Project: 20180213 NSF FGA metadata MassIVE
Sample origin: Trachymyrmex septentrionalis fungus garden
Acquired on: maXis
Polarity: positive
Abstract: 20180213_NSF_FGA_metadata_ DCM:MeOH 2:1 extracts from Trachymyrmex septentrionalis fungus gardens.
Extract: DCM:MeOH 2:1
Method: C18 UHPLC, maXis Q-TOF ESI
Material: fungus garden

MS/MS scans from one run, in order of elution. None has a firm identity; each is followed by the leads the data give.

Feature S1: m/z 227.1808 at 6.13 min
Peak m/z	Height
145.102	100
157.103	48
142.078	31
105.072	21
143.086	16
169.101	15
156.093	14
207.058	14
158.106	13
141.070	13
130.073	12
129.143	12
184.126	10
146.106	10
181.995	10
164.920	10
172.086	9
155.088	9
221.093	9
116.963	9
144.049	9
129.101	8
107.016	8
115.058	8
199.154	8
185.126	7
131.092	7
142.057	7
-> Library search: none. No confident formula. Small ions: 169.101 C13H13+, 145.102 C11H13+, 143.086 C11H11+, 141.070 C11H9+.

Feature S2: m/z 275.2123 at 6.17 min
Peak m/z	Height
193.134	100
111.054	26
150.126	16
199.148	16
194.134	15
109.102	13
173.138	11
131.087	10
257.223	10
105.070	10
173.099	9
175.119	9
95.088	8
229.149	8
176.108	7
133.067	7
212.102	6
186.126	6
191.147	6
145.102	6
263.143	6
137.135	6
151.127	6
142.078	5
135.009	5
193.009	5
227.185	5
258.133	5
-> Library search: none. Ranked ion formulas (unconfirmed): C17H27N2O+ 0.21. Small ions: 145.102 C11H13+, 109.102 C8H13+, 105.070 C8H9+.

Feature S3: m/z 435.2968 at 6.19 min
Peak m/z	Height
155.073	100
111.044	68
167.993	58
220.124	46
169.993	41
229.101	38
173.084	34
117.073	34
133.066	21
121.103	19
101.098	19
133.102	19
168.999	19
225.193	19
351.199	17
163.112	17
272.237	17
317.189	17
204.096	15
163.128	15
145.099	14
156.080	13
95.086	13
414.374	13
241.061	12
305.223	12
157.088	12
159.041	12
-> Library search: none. No confident formula. Small ions: 163.112 C11H15O+, 133.102 C10H13+, 95.086 C7H11+.

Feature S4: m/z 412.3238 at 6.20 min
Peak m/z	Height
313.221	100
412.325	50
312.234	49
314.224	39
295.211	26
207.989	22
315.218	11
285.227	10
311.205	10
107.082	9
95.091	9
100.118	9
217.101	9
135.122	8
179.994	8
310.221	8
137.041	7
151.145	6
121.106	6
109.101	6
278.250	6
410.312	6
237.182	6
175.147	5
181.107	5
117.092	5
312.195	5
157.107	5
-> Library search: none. Ranked ion formulas (unconfirmed): C24H46NO2S+ 0.49. Small ions: 109.101 C8H13+.

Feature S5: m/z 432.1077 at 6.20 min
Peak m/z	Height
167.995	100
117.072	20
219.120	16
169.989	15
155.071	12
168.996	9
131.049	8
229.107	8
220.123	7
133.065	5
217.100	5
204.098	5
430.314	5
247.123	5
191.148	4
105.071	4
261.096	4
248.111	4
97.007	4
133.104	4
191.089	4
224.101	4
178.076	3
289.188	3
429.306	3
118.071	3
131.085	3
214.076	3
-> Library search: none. Ranked ion formulas (unconfirmed): C16H22N3O9S+ 0.23; C19H23NNaO7S+ 0.12.

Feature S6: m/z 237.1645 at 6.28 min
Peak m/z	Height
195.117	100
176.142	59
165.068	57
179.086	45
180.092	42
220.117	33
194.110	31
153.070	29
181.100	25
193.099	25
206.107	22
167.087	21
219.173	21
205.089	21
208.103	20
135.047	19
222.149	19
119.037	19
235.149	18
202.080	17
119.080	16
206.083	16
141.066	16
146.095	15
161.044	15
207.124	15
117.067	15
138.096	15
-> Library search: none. No confident formula. Losses from the precursor: C3H6 to 195.117.

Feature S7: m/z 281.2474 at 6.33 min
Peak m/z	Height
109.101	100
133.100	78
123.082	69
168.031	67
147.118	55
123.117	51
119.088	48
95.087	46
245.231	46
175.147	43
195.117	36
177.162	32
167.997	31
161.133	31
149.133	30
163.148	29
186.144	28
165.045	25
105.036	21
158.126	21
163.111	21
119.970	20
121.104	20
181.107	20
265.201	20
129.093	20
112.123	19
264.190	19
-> Ion formula C18H33O2+; adduct and structure open. Some main peaks are unassigned, so the spectrum may be mixed.

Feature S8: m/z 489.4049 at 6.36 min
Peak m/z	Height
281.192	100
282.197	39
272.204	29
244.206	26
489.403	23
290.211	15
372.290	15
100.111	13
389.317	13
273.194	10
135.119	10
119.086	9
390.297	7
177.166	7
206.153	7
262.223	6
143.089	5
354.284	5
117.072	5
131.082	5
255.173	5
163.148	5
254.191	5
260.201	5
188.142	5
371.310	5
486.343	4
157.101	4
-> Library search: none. No confident formula. Small ions: 163.148 C12H19+, 119.086 C9H11+, 100.111 C6H14N+.

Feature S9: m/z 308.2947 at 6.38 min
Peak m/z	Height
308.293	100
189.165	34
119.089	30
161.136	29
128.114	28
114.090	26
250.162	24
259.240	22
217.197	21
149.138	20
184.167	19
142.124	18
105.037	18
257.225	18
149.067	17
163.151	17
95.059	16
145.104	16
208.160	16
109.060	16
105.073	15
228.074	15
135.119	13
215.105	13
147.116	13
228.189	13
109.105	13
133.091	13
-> Ion formula C20H38NO+; adduct and structure open. This scan alone may not settle the call. Some main peaks are unassigned, so the spectrum may be mixed.

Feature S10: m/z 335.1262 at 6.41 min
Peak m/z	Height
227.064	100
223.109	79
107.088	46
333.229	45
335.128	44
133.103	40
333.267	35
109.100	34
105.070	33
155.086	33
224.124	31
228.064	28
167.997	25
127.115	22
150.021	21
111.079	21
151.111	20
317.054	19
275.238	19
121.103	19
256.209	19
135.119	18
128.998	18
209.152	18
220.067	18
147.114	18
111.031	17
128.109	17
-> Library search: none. No confident formula. Small ions: 155.086 C12H11+, 105.070 C8H9+.

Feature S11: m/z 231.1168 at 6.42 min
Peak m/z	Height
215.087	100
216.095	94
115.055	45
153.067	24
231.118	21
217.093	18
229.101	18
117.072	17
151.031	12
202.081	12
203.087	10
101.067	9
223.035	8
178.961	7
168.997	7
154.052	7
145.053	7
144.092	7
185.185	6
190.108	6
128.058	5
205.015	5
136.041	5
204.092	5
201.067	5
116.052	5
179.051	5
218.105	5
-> Best ion formula, uncertain: C18H15+. This spectrum alone may not be enough to confirm it.

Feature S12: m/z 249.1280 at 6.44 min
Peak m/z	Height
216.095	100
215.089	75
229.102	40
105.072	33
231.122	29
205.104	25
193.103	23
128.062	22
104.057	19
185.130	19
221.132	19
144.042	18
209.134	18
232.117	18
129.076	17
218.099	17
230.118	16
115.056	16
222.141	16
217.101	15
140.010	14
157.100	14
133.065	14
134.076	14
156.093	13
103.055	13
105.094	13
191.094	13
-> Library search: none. No confident formula. Losses from the precursor: CO to 221.132. Small ions: 103.055 C8H7+.

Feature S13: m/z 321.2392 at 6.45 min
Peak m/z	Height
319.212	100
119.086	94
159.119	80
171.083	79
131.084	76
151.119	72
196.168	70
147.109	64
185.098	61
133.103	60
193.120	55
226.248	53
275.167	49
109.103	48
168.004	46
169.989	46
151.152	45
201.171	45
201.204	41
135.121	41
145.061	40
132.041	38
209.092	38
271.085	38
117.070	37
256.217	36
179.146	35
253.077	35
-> Best ion formula, uncertain: C20H33O3+. This scan alone may not settle the call. Some main peaks are unassigned, so the spectrum may be mixed.

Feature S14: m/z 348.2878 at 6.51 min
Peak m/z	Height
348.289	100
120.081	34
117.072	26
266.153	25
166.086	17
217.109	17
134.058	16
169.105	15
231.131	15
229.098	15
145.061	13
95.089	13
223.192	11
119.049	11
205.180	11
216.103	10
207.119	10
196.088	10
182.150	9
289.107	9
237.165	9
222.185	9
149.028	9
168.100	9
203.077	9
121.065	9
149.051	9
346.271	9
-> Best ion formula, uncertain: C22H38NO2+. Some main peaks are unassigned, so the spectrum may be mixed.

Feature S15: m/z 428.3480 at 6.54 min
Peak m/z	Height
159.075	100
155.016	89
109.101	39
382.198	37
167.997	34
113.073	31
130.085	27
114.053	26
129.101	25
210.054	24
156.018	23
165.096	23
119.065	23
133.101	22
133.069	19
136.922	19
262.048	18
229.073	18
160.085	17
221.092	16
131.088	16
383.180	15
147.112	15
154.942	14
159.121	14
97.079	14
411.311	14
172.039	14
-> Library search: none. No confident formula. Small ions: 147.112 C6H15N2O2+, 133.101 C10H13+.
